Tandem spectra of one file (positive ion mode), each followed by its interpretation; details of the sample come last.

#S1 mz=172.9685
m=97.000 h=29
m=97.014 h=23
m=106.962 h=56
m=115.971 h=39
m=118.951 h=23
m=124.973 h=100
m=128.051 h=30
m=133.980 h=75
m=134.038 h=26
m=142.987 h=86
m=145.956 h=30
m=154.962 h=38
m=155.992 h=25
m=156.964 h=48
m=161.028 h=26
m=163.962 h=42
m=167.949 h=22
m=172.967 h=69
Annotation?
Likely inorganic or metal-containing ion. Observed at 128 s.

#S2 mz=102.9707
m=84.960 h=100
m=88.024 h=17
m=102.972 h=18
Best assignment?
Likely inorganic or metal-containing ion. This scan alone may not settle the call. Observed at 133 s.

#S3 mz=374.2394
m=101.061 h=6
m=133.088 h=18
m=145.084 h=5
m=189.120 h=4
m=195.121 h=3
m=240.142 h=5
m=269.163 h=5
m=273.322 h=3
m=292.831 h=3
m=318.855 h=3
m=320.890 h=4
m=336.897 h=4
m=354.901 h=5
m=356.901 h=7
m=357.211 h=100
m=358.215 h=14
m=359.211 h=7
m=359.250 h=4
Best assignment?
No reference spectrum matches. No formula scored well. Mass differences fit NH3 to 357.211. Observed at 133 s.

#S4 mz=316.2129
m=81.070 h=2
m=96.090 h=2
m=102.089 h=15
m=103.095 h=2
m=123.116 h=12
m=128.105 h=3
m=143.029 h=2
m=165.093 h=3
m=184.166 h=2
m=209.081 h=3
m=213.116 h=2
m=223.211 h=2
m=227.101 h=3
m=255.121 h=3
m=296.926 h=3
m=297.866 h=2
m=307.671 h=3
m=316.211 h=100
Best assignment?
Ion formula C16H30NO5+; adduct and structure open. This scan alone may not settle the call. Observed at 134 s.

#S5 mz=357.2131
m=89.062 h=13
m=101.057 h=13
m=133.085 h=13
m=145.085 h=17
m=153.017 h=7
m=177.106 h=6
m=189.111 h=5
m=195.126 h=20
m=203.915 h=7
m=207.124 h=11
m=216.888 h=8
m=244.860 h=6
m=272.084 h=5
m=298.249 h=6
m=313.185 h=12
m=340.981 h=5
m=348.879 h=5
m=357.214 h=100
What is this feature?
Ion formula probably C15H33O9+. This scan alone may not settle the call. Observed at 134 s.

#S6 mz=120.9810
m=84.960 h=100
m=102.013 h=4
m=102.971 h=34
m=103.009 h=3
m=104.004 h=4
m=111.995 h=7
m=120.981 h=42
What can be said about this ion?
Likely inorganic or metal-containing ion. This scan alone may not settle the call. Observed at 134 s.

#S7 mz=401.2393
m=83.047 h=4
m=89.061 h=12 "C4H9O2+"
m=101.058 h=7
m=117.054 h=3 "C5H9O3+"
m=133.090 h=22
m=145.086 h=30 "C7H13O3+"
m=189.111 h=7 "C9H17O4+"
m=195.122 h=13 "C8H19O5+"
m=207.123 h=3 "C9H19O5+ loss of C8H18O5"
m=233.157 h=4
m=244.867 h=4
m=251.149 h=8 "C11H23O6+ loss of C6H14O4"
m=295.183 h=5
m=313.188 h=6 "C13H29O8+ loss of C4H8O2"
m=330.870 h=3
m=389.857 h=4
m=399.261 h=3
m=401.237 h=100 "C17H37O10+ (precursor)"
What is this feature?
C17H37O10+; most likely C17H36O10 as [M+H]+. No structure assigned. Observed at 141 s.
Chance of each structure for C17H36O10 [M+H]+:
- OCCOCCOCC(COCCO)(COCCO)COCCOCCO (29%)
- OCCOCCOCCOCC(CO)(COCCO)COCCOCCO (29%)
- COC(O)COCCOCCOCCOCCOCCOCCOCCO (4%)
- other (38%)

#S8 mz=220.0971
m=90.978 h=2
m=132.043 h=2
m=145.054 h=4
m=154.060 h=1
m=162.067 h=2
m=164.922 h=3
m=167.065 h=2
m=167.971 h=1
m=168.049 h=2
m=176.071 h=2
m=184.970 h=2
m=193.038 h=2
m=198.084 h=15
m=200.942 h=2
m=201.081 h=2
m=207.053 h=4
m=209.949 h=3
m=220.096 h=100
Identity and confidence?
Ion formula probably C12H14NO3+. This scan alone may not settle the call. Observed at 142 s.

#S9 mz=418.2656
m=145.087 h=11 "C7H13O3+"
m=274.898 h=13
m=290.904 h=8
m=293.873 h=9
m=298.844 h=9
m=312.878 h=7
m=313.845 h=7
m=314.845 h=8
m=329.398 h=8
m=359.876 h=12
m=380.869 h=9
m=385.856 h=8
m=398.870 h=14
m=400.358 h=7
m=401.240 h=100 "C17H37O10+ loss of NH3"
m=402.239 h=35
m=403.246 h=10
m=408.954 h=8
Annotation?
C17H40NO10+; most likely C17H36O10 as [M+NH4]+. No structure assigned. This scan alone may not settle the call. Observed at 143 s.

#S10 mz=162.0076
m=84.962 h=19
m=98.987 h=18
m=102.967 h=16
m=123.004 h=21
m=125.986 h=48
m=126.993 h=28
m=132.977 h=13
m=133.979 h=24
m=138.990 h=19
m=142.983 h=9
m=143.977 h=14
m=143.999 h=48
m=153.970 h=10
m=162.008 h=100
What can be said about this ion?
Likely inorganic or metal-containing ion. This scan alone may not settle the call. Observed at 145 s.

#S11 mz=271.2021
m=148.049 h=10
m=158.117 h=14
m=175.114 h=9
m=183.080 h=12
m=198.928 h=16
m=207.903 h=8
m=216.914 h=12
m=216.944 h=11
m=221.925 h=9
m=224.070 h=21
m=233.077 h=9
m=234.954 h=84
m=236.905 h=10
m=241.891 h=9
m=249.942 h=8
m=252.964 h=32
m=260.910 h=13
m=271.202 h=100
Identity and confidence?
Ion formula C14H27N2O3+; adduct and structure open. This scan alone may not settle the call. Much of the strong signal is not assigned to this ion. Observed at 146 s.

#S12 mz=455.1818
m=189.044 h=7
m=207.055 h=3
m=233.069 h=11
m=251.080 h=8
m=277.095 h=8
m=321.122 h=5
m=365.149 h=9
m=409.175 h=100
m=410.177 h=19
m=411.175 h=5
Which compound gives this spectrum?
Likely metal adduct ion. Observed at 147 s.

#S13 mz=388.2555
m=89.061 h=8 "C4H9O2+ (*CCOCCO)"
m=133.085 h=15 "C6H13O3+ (*CCOCCOCCO)"
m=177.113 h=14 "C8H17O4+ (*CCOCCOCCOCCO)"
m=221.137 h=3
m=239.149 h=3
m=283.176 h=3
m=327.209 h=4
m=368.887 h=4
m=370.875 h=2
m=371.228 h=100 "C16H35O9+ loss of NH3"
m=372.230 h=23
m=373.240 h=5
m=388.255 h=26 "C16H38NO9+ (precursor)"
Identity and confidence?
Likely Octaethylene glycol, OCCOCCOCCOCCOCCOCCOCCOCCO (C16H34O9, [M+NH4]+). Class: Organooxygen compounds. Observed at 149 s.
Chance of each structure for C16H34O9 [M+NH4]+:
- Octaethylene glycol, OCCOCCOCCOCCOCCOCCOCCOCCO (88%)
- other (12%)

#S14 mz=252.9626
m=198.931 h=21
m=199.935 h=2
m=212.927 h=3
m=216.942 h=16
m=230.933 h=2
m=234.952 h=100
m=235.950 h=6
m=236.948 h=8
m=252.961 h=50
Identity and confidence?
Likely inorganic or metal-containing ion. Observed at 150 s.

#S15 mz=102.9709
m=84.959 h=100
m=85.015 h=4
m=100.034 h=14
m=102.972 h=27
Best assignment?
Likely inorganic or metal-containing ion. This scan alone may not settle the call. Observed at 164 s.

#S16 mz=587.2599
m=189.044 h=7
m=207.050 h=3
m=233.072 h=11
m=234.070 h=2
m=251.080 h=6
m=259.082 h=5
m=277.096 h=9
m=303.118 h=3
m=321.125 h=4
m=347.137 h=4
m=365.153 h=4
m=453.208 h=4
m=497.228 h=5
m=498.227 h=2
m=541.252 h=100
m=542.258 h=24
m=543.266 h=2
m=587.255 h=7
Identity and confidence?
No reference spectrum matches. Tentative formulas, best first: C30H39N2O10+ (97% of fragment height); C37H35N2O5+ (94% of fragment height). Mass differences fit CH2O2 to 541.252. Observed at 167 s.

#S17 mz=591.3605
m=89.060 h=16 "C4H9O2+ (*CCOCCO)"
m=131.071 h=5 "C6H11O3+"
m=133.087 h=52 "C6H13O3+ (*CCOCCOCCO)"
m=135.101 h=4 "C6H15O3+ (*CCOCCOCCO)"
m=177.112 h=27 "C8H17O4+ (*CCOCCOCCOCCO)"
m=178.119 h=3
m=221.140 h=21 "C10H21O5+ (*CCOCCOCCOCCOCCO)"
m=223.151 h=3 "C17H19+"
m=239.150 h=7 "C10H23O6+ (*OCCOCCOCCOCCOCCO)"
m=265.164 h=11 "C12H25O6+ (*CCOCCOCCOCCOCCOCCO)"
m=327.202 h=5 "C14H31O8+ (*OCCOCCOCCOCCOCCOCCOCCO)"
m=353.219 h=3 "C16H33O8+ (*CCOCCOCCOCCOCCOCCOCCOCCO)"
m=371.230 h=11 "C16H35O9+ (*OCCOCCOCCOCCOCCOCCOCCOCCO)"
m=397.251 h=4
m=441.276 h=4
m=503.306 h=5 "C22H47O12+ (*OCCOCCOCCOCCOCCOCCOCCOCCOCCOCCOCCO)"
m=547.337 h=4 "C24H51O13+ loss of C2H4O"
m=591.360 h=100 "C26H55O14+ (precursor)"
Best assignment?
Likely HO-PEG13-OH, OCCOCCOCCOCCOCCOCCOCCOCCOCCOCCOCCOCCOCCO (C26H54O14, [M+H]+). Observed at 177 s.
Chance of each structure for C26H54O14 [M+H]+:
- HO-PEG13-OH, OCCOCCOCCOCCOCCOCCOCCOCCOCCOCCOCCOCCOCCO (89%)
- other (11%)

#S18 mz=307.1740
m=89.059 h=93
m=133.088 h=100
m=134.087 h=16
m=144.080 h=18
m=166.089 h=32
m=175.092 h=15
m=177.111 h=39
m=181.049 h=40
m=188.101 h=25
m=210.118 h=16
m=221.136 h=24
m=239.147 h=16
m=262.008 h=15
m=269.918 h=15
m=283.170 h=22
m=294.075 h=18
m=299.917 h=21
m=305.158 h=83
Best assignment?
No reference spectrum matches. No formula scored well. Small ions: 89.059 C4H9O2+. Observed at 177 s.

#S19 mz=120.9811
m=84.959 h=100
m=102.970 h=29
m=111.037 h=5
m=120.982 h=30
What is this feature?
Likely inorganic or metal-containing ion. This scan alone may not settle the call. Observed at 184 s.

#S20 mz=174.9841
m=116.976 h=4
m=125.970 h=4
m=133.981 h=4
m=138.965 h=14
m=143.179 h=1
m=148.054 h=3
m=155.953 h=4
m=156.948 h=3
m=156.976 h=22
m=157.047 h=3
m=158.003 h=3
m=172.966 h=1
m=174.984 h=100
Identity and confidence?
Likely inorganic or metal-containing ion. This scan alone may not settle the call. Observed at 184 s.

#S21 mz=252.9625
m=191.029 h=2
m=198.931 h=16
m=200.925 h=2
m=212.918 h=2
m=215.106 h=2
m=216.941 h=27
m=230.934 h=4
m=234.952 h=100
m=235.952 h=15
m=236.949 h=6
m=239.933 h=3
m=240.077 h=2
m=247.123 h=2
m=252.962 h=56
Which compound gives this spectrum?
Likely inorganic or metal-containing ion. Observed at 187 s.

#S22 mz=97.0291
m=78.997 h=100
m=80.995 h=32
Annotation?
Ion formula probably C5H5O2+. This scan alone may not settle the call. Observed at 188 s.

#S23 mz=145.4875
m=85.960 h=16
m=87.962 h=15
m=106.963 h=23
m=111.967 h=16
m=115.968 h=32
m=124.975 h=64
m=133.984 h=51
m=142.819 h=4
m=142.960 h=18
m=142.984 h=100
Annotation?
Likely inorganic or metal-containing ion. Observed at 188 s.

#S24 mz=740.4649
m=87.042 h=4 "C4H7O2+"
m=89.058 h=8 "C4H9O2+"
m=133.087 h=14 "C6H13O3+"
m=167.083 h=2
m=175.106 h=3
m=177.114 h=10 "C8H17O4+"
m=221.137 h=3 "C10H21O5+"
m=345.821 h=2
m=347.046 h=2
m=459.275 h=2 "C20H43O11+"
m=468.770 h=2
m=496.510 h=2
m=614.719 h=2
m=679.407 h=4 "C30H63O16+ loss of C2H7NO"
m=695.927 h=3
m=723.439 h=15 "C32H67O17+ loss of NH3"
m=724.428 h=4 "C31H66NO17+ loss of CH4"
m=740.464 h=100 "C32H70NO17+ (precursor)"
Annotation?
Ion formula probably C32H70NO17+. Observed at 189 s.

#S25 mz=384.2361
m=87.044 h=8 "C4H7O2+"
m=89.060 h=95 "C4H9O2+"
m=102.068 h=7
m=124.080 h=14
m=133.086 h=100 "C6H13O3+"
m=134.088 h=8
m=155.100 h=16
m=168.103 h=7 "C9H14NO2+"
m=175.096 h=6 "C8H15O4+"
m=177.112 h=56 "C8H17O4+"
m=178.116 h=9
m=199.125 h=11
m=221.140 h=10 "C10H21O5+ loss of C8H14NNaO"
m=239.147 h=7 "C10H23O6+ loss of C8H12NNa"
m=265.161 h=11
m=283.173 h=11
m=309.189 h=7
m=327.203 h=9
Identity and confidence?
Ion formula probably C18H35NNaO6+. Another ion of the same compound would help confirm this. Observed at 192 s.

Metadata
Source: Homo sapiens
MS platform: maXis
Preparation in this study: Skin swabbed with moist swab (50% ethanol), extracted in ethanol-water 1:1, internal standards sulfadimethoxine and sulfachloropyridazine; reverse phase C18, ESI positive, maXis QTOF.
Material: facial skin swab
Extract: ethanol-water 1:1
Clinical group: healthy
Method: C18 reverse phase, ESI positive, maXis
Dataset: Shiseido skin samples
